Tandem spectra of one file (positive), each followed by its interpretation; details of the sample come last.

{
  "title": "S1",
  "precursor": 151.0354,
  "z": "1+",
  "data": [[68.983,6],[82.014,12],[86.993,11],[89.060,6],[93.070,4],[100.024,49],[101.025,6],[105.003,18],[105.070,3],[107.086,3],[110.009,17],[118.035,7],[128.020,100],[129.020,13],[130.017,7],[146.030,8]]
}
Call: Reads as magnesium adduct ion (MgC5H7N2O2+). RT 207 s.

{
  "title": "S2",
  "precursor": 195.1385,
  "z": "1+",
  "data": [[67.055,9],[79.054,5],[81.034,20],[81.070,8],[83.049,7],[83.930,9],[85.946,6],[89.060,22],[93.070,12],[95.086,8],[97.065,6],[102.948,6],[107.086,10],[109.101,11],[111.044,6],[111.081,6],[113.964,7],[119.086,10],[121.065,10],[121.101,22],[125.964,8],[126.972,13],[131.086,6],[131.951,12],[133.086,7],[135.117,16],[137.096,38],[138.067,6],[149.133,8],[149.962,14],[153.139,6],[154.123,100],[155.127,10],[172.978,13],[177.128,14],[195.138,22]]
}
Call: Ion formula C12H19O2+; adduct and structure open. RT 217 s.
Assigned peaks: 67.055 C5H7+; 79.054 C6H7+; 81.034 C5H5O+; 81.070 C6H9+; 83.049 C5H7O+; 93.070 C7H9+; 95.086 C7H11+; 97.065 C6H9O+; 107.086 C8H11+; 109.101 C8H13+; 111.044 C6H7O2+; 111.081 C7H11O+; 119.086 C9H11+; 121.065 C8H9O+; 121.101 C9H13+; 131.086 C10H11+; 135.117 C10H15+; 137.096 C9H13O+; 149.133 C11H17+; 177.128 C12H17O+; 195.138 precursor

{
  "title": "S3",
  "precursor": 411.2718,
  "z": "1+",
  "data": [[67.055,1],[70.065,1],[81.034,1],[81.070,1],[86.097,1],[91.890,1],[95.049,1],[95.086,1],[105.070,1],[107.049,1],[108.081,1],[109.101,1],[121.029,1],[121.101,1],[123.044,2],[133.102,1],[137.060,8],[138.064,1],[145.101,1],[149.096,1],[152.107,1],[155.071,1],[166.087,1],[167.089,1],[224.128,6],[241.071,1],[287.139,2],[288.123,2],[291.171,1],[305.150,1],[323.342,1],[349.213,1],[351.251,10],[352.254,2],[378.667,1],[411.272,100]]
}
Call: Ion C21H40NaO6+, likely [M+Na]+ of C21H40O6; structure open. This scan alone may not settle the call. RT 216 s.
Assigned peaks: 67.055 C5H7+; 81.034 C5H5O+; 81.070 C6H9+; 95.049 C6H7O+; 95.086 C7H11+; 105.070 C8H9+; 107.049 C7H7O+; 109.101 C8H13+; 121.029 C7H5O2+; 121.101 C9H13+; 123.044 C7H7O2+; 133.102 C10H13+; 137.060 C8H9O2+; 145.101 C11H13+; 149.096 C10H13O+; 155.071 C8H11O3+; 351.251 C19H36NaO4+; 411.272 precursor

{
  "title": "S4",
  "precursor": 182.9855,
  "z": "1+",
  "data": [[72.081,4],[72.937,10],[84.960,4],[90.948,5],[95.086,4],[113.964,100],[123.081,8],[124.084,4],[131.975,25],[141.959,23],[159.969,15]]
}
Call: Reads as inorganic or metal-containing ion. RT 212 s.

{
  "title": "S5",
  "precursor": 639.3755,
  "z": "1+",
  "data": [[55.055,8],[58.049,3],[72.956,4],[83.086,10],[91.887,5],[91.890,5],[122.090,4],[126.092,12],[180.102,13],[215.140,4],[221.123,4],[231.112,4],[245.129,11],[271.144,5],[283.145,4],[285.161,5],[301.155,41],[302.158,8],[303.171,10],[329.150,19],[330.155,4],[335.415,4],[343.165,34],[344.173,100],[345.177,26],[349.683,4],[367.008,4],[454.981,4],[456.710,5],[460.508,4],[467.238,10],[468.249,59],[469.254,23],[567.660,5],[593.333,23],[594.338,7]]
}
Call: Ion formula probably C35H51N4O7+. Class: Tetrapyrroles and derivatives. RT 216 s.
Assigned peaks: 55.055 C4H7+; 83.086 C6H11+; 126.092 C7H12NO+; 180.102 C10H14NO2+; 215.140 C10H19N2O3+; 231.112 C13H15N2O2+; 245.129 C14H17N2O2+; 271.144 C16H19N2O2+; 283.145 C17H19N2O2+; 285.161 C17H21N2O2+; 301.155 C17H21N2O3+; 303.171 C17H23N2O3+; 329.150 C18H21N2O4+; 343.165 C19H23N2O4+; 344.173 C19H24N2O4+•; 468.249 C26H34N3O5+; 593.333 C33H45N4O6+

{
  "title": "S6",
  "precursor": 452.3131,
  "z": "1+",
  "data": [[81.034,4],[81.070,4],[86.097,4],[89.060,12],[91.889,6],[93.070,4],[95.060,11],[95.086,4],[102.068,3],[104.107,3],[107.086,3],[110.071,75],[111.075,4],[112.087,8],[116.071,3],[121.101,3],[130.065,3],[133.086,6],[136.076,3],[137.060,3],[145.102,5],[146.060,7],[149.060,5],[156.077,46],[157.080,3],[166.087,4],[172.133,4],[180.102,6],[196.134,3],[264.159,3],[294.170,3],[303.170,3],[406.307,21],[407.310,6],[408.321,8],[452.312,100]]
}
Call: Ion C24H42N3O5+, likely [M+H]+ of C24H41N3O5; structure open. Class: Carboxylic acids and derivatives. RT 210 s.
Structure candidates for C24H41N3O5 [M+H]+, most likely first: O=C(O)CCCCCCCCCCCCCCCCC(=O)NC(Cc1cnc[nH]1)C(=O)O (in silico): 0.12; O=C(CCCCCCCC1OC1CCCCCCCCO)NC(Cc1cnc[nH]1)C(=O)O (in silico): 0.04; other: 0.84
Assigned peaks: 81.034 C5H5O+; 81.070 C6H9+; 86.097 C5H12N+; 93.070 C7H9+; 95.060 C5H7N2+; 95.086 C7H11+; 104.107 C5H14NO+; 110.071 C5H8N3+; 112.087 C5H10N3+; 121.101 C9H13+; 130.065 C9H8N+; 145.102 C11H13+; 146.060 C9H8NO+; 149.060 C9H9O2+; 156.077 C6H10N3O2+; 166.087 C9H12NO2+; 172.133 C9H18NO2+; 180.102 C10H14NO2+; 264.159 C15H22NO3+; 294.170 C16H24NO4+; 406.307 C23H40N3O3+; 452.312 precursor

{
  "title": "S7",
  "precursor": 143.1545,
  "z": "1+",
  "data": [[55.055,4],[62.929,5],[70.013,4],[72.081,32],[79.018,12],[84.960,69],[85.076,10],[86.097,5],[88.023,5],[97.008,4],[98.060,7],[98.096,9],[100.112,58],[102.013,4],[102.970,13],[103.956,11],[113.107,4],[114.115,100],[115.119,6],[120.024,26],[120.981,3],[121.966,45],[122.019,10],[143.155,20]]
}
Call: Ion C8H19N2+, likely [M+H]+ of C8H18N2; structure open. RT 221 s.
Assigned peaks: 72.081 C4H10N+; 85.076 C4H9N2+; 86.097 C5H12N+; 98.096 C6H12N+; 100.112 C6H14N+; 113.107 C6H13N2+; 143.155 precursor

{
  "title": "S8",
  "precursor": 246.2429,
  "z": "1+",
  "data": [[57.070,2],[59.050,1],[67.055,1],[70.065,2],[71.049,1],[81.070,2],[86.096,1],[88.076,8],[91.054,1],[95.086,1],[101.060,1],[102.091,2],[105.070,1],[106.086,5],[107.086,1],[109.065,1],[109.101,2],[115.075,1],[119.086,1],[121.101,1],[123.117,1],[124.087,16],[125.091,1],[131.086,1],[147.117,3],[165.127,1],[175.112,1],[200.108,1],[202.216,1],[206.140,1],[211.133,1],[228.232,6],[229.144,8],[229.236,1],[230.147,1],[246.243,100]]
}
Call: Ion formula C14H32NO2+; adduct and structure open. RT 222 s.

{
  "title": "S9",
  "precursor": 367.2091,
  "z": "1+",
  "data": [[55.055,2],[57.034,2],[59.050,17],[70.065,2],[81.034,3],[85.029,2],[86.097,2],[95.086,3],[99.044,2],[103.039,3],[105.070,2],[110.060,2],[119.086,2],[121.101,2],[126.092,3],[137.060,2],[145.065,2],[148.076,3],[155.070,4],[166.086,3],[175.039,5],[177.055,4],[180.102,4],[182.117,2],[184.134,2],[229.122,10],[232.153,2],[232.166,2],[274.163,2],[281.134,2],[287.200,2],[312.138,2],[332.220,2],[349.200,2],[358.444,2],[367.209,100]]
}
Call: Mass differences fit H2O to 349.200. By mass alone: 155.070 C8H11O3+, 137.060 C8H9O2+, 126.092 C7H12NO+, 121.101 C9H13+, 119.086 C9H11+, 110.060 C6H8NO+, 105.070 C8H9+, 103.039 C4H7O3+, 99.044 C5H7O2+, 95.086 C7H11+, 86.097 C5H12N+, 85.029 C4H5O2+, 81.034 C5H5O+, 70.065 C4H8N+, 59.050 C3H7O+, 57.034 C3H5O+, 55.055 C4H7+. No formula scored well. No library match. RT 208 s.

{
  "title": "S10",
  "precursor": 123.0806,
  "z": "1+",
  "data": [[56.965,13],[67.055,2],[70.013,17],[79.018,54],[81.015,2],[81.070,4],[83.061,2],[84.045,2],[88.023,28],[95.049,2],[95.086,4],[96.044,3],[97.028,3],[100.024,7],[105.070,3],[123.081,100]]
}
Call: Ion C8H11O+, likely [M+H]+ of C8H10O; structure open. RT 212 s.

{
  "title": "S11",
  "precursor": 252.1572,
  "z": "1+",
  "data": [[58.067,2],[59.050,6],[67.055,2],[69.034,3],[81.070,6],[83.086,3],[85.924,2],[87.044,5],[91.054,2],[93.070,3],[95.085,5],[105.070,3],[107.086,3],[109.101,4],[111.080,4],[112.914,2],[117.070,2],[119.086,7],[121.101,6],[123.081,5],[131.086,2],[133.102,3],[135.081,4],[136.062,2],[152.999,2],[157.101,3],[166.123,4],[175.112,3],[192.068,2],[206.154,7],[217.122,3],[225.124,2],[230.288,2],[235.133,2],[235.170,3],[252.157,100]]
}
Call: Ion C12H23NNaO3+, likely [M+Na]+ of C12H23NO3; structure open. Class: Fatty Acyls. This ion alone may not settle the call. RT 213 s.
Assigned peaks: 59.050 C3H7O+; 67.055 C5H7+; 69.034 C4H5O+; 81.070 C6H9+; 83.086 C6H11+; 87.044 C4H7O2+; 91.054 C7H7+; 93.070 C7H9+; 95.085 C7H11+; 105.070 C8H9+; 107.086 C8H11+; 109.101 C8H13+; 111.080 C7H11O+; 117.070 C9H9+; 119.086 C9H11+; 121.101 C9H13+; 123.081 C8H11O+; 131.086 C10H11+; 133.102 C10H13+; 135.081 C9H11O+; 157.101 C12H13+; 166.123 C10H16NO+; 175.112 C12H15O+; 252.157 precursor

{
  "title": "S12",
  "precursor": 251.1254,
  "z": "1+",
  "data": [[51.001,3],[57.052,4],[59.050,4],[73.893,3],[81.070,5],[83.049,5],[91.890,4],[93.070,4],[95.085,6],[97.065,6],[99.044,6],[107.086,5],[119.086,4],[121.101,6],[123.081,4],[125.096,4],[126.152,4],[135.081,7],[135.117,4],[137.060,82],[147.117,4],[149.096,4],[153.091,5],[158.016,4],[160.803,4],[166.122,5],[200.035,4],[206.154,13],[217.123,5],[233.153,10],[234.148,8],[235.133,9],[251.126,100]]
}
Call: Ion formula probably C12H20NaO4+. This scan alone may not settle the call. RT 220 s.
Assigned peaks: 59.050 C3H7O+; 81.070 C6H9+; 83.049 C5H7O+; 93.070 C7H9+; 95.085 C7H11+; 97.065 C6H9O+; 99.044 C5H7O2+; 107.086 C8H11+; 119.086 C9H11+; 121.101 C9H13+; 123.081 C8H11O+; 125.096 C8H13O+; 135.081 C9H11O+; 135.117 C10H15+; 137.060 C8H9O2+; 147.117 C11H15+; 149.096 C10H13O+; 153.091 C9H13O2+; 251.126 precursor

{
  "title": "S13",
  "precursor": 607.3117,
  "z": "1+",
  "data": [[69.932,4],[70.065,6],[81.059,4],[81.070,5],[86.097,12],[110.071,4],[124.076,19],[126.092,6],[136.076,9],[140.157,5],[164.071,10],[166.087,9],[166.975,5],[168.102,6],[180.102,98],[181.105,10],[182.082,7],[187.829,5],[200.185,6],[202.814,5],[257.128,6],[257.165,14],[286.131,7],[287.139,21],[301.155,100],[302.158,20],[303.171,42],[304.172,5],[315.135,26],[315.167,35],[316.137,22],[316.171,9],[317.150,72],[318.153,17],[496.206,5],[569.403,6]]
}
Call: Ion C33H43N4O7+, likely [M+H]+ of C33H42N4O7; structure open. RT 212 s.
Assigned peaks: 70.065 C4H8N+; 81.070 C6H9+; 86.097 C5H12N+; 110.071 C5H8N3+; 124.076 C7H10NO+; 126.092 C7H12NO+; 136.076 C8H10NO+; 164.071 C9H10NO2+; 166.087 C9H12NO2+; 168.102 C9H14NO2+; 180.102 C10H14NO2+; 182.082 C9H12NO3+; 257.128 C15H17N2O2+; 257.165 C16H21N2O+; 287.139 C16H19N2O3+; 301.155 C17H21N2O3+; 303.171 C17H23N2O3+; 315.135 C17H19N2O4+; 315.167 C13H23N4O5+; 316.137 C12H20N4O6+•; 317.150 C17H21N2O4+

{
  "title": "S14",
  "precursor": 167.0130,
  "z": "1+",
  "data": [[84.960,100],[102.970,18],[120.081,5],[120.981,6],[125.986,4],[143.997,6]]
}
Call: Reads as inorganic or metal-containing ion. RT 216 s.

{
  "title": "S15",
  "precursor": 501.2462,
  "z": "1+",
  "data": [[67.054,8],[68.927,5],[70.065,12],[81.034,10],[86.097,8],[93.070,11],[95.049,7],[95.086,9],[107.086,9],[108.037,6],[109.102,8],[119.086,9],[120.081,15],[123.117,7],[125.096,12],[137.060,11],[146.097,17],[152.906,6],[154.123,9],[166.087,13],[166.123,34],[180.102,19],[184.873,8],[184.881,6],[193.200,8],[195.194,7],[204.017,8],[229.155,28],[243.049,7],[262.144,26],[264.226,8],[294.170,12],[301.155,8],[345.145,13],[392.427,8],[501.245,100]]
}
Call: By mass alone: 166.123 C10H16NO+, 166.087 C9H12NO2+, 154.123 C9H16NO+, 146.097 C10H12N+, 137.060 C8H9O2+, 125.096 C8H13O+, 123.117 C9H15+, 120.081 C8H10N+, 119.086 C9H11+, 109.102 C8H13+, 107.086 C8H11+, 95.086 C7H11+, 95.049 C6H7O+, 93.070 C7H9+, 86.097 C5H12N+, 81.034 C5H5O+, 70.065 C4H8N+, 67.054 C5H7+. No formula scored well. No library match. RT 209 s.

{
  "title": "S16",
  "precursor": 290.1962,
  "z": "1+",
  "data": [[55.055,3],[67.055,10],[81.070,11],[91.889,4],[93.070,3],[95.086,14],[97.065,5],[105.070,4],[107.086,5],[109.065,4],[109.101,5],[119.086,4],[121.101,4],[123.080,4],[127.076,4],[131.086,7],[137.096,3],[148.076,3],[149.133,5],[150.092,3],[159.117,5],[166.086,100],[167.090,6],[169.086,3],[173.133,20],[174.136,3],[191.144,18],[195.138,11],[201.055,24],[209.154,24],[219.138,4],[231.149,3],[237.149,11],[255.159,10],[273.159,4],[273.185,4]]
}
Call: Ion C14H28NO5+, likely [M+NH4]+ of C14H24O5; structure open. Some main peaks are unassigned, so the spectrum may be mixed. RT 215 s.
